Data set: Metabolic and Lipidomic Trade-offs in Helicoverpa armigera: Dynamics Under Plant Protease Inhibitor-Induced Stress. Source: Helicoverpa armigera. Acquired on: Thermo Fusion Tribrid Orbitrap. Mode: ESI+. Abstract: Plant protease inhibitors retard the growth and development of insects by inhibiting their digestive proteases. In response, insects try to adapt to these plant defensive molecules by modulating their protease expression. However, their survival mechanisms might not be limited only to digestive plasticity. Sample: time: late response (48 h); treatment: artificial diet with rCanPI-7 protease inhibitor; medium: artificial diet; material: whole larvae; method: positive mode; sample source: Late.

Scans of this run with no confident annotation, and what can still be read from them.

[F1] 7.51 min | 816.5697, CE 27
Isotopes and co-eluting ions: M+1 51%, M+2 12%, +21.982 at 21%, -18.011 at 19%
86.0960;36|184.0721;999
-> Likely the lipid PC 36:3;O2 (C44H82NO10P, [M+H]+).
Peak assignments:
  184.0721: C5H15NO4P+

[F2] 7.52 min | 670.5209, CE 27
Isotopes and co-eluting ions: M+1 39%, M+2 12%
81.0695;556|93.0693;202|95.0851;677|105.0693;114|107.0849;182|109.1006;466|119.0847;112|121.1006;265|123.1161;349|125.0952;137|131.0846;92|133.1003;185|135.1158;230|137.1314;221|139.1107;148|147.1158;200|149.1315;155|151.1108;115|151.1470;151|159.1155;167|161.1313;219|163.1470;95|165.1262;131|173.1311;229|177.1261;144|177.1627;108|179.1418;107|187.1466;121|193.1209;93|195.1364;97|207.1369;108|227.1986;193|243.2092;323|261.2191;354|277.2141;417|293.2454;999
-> Likely formula C38H68O8 ([M+NH4]+, ion C38H72NO8+).
Peak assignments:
  81.0695: C6H9+
  93.0693: C7H9+
  95.0851: C7H11+
  105.0693: C8H9+
  107.0849: C8H11+
  109.1006: C8H13+
  119.0847: C9H11+
  121.1006: C9H13+
  123.1161: C9H15+
  125.0952: C8H13O+
  131.0846: C10H11+
  133.1003: C10H13+
  135.1158: C10H15+
  137.1314: C10H17+
  139.1107: C9H15O+
  147.1158: C11H15+
  149.1315: C11H17+
  151.1108: C10H15O+
  151.1470: C11H19+
  159.1155: C12H15+
  161.1313: C12H17+
  163.1470: C12H19+
  165.1262: C11H17O+
  173.1311: C13H17+
  177.1261: C12H17O+
  177.1627: C13H21+
  179.1418: C12H19O+
  187.1466: C14H19+
  193.1209: C12H17O2+
  195.1364: C12H19O2+
  207.1369: C13H19O2+
  227.1986: C14H27O2+
  243.2092: C18H27+
  261.2191: C18H29O+
  277.2141: C18H29O2+
  293.2454: C19H33O2+

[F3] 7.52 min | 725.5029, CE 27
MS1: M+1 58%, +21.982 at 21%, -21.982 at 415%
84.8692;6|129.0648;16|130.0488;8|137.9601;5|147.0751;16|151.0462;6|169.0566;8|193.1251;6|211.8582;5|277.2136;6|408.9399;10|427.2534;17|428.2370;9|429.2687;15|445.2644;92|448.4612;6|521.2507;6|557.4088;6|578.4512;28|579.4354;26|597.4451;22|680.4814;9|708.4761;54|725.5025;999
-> Likely formula C41H70N2O7 ([M+Na]+, ion C41H70N2NaO7+).
Peak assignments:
  129.0648: C5H9N2O2+
  130.0488: C5H8NO3+
  147.0751: C5H11N2O3+
  151.0462: C5H8N2NaO2+
  169.0566: C5H10N2NaO3+
  427.2534: C23H36N2NaO4+
  428.2370: C23H35NNaO5+
  429.2687: C23H38N2NaO4+
  445.2644: C23H38N2NaO5+
  557.4088: C28H58N2NaO7+
  680.4814: C40H67NNaO6+
  708.4761: C41H67NNaO7+
  725.5025: C41H70N2NaO7+ precursor

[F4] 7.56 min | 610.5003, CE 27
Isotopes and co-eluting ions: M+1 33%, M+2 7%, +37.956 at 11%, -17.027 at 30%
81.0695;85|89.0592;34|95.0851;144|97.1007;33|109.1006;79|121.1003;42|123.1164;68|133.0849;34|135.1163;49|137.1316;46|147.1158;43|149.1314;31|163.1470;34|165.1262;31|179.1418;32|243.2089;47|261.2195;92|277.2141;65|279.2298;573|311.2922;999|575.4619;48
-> Ion formula probably C36H68NO6+.
Peak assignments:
  81.0695: C6H9+
  95.0851: C7H11+
  109.1006: C8H13+
  121.1003: C9H13+
  123.1164: C9H15+
  135.1163: C10H15+
  137.1316: C10H17+
  147.1158: C11H15+
  243.2089: C18H27+
  261.2195: C18H29O+
  277.2141: C18H29O2+
  279.2298: C18H31O2+
  311.2922: C20H39O2+
  575.4619: C36H63O5+

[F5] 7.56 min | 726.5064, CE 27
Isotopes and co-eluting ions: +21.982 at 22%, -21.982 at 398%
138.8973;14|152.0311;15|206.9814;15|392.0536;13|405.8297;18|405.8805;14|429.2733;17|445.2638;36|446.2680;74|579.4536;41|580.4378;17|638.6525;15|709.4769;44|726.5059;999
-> Ion formula probably C41H70N2NaO7+. What was isolated is the M+1 isotope of that ion.

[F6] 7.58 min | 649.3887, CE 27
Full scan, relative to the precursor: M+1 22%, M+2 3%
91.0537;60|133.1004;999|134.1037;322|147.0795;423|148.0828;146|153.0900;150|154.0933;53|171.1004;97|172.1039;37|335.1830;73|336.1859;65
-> By mass alone: 133.1004 C10H13+, 91.0537 C7H7+. No formula scored well. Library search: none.

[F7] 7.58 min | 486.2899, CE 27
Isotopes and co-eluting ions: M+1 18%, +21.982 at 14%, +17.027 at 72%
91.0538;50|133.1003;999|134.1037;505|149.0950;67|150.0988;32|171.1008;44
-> Tentatively CCCc1ccc(C2OC(C(O)CO)C3OC(c4ccc(CCC)cc4)OC(CCC)C3O2)cc1 (C29H40O6, [M+H]+). What was isolated is the M+1 isotope of that ion.

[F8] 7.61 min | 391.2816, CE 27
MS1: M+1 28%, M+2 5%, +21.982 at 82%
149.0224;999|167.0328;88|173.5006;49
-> Ion formula probably C22H40NaO4+.

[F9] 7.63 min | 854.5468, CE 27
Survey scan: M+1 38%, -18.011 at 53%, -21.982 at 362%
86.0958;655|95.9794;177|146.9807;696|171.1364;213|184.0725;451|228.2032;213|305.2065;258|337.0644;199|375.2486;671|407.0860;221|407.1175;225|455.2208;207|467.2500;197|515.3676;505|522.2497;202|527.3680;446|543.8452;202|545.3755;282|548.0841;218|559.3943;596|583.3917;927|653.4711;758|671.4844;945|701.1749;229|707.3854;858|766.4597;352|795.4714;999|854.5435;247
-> Ion formula probably C44H82NNaO11P+. Class: Glycerophospholipids.
Peak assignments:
  86.0958: C5H12N+
  146.9807: C2H5NaO4P+
  171.1364: C10H19O2+
  305.2065: C17H30NaO3+
  766.4597: C39H70NNaO10P+
  795.4714: C41H73NaO11P+
  854.5435: C44H82NNaO11P+ precursor

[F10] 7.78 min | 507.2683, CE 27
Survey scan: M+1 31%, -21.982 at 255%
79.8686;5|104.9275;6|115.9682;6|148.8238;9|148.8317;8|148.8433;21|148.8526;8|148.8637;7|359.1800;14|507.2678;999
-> Ion formula probably C29H40NaO6+. This ion alone may not settle the call.

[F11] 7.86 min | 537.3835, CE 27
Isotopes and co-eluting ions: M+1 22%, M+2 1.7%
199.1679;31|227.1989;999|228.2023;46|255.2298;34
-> Formula candidates: C28H59O5P2+ (score 0.17, explains 91%). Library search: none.

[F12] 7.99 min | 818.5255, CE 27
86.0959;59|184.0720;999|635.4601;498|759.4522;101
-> Ion formula probably C44H78NNaO9P+. This ion alone may not settle the call. The spectrum may be mixed.
Peak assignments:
  86.0959: C5H12N+
  759.4522: C41H69NaO9P+

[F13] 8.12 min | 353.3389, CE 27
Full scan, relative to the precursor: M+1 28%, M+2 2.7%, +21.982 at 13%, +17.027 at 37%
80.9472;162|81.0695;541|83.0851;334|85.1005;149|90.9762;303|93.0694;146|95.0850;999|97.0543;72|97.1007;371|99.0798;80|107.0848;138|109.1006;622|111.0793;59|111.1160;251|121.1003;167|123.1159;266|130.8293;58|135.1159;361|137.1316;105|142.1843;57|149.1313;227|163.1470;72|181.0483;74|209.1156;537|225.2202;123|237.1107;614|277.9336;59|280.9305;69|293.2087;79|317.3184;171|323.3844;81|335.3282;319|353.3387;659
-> Likely formula C23H44O2 ([M+H]+, ion C23H45O2+).
Candidates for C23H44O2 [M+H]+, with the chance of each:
  tricosane-2,21-dione, CCC(=O)CCCCCCCCCCCCCCCCCCC(C)=O (0.11)
  not listed (0.89)
Peak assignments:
  81.0695: C6H9+
  83.0851: C6H11+
  85.1005: C6H13+
  93.0694: C7H9+
  95.0850: C7H11+
  97.1007: C7H13+
  99.0798: C6H11O+
  107.0848: C8H11+
  109.1006: C8H13+
  111.0793: C7H11O+
  111.1160: C8H15+
  121.1003: C9H13+
  123.1159: C9H15+
  135.1159: C10H15+
  137.1316: C10H17+
  149.1313: C11H17+
  163.1470: C12H19+
  225.2202: C15H29O+
  317.3184: C23H41+
  335.3282: C23H43O+
  353.3387: C23H45O2+ precursor

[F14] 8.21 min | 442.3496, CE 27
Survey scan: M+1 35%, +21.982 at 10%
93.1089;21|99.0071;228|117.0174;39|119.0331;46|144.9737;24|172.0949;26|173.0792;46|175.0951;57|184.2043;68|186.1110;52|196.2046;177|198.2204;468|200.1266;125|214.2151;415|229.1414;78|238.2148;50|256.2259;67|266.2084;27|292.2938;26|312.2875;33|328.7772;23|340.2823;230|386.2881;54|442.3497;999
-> Ion formula probably C25H48NO5+.
Peak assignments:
  99.0071: C4H3O3+
  117.0174: C4H5O4+
  119.0331: C4H7O4+
  172.0949: C8H14NO3+
  173.0792: C8H13O4+
  175.0951: C8H15O4+
  184.2043: C12H26N+
  186.1110: C9H16NO3+
  196.2046: C13H26N+
  198.2204: C13H28N+
  200.1266: C10H18NO3+
  214.2151: C13H28NO+
  229.1414: C12H21O4+
  238.2148: C15H28NO+
  256.2259: C15H30NO2+
  266.2084: C16H28NO2+
  312.2875: C19H38NO2+
  340.2823: C20H38NO3+
  386.2881: C21H40NO5+
  442.3497: C25H48NO5+ precursor

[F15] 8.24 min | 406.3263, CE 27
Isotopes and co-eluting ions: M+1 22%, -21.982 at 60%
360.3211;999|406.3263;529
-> Ion formula probably C23H45NNaO3+. A better scan would help confirm this.
Candidates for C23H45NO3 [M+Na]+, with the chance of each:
  Serinolamide A, CCCCCCCCCCCCCC=CCCC(=O)N(C)C(CO)COC (0.11)
  11-(dodecanoylamino)undecanoic acid, CCCCCCCCCCCC(=O)NCCCCCCCCCCC(=O)O (0.03)
  not listed (0.86)
Peak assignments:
  360.3211: C22H43NNaO+
  406.3263: C23H45NNaO3+ precursor

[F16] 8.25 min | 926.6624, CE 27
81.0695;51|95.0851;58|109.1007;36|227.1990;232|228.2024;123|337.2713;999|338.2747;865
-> By mass alone: 95.0851 C7H11+, 81.0695 C6H9+. No formula scored well. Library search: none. The spectrum may be mixed.
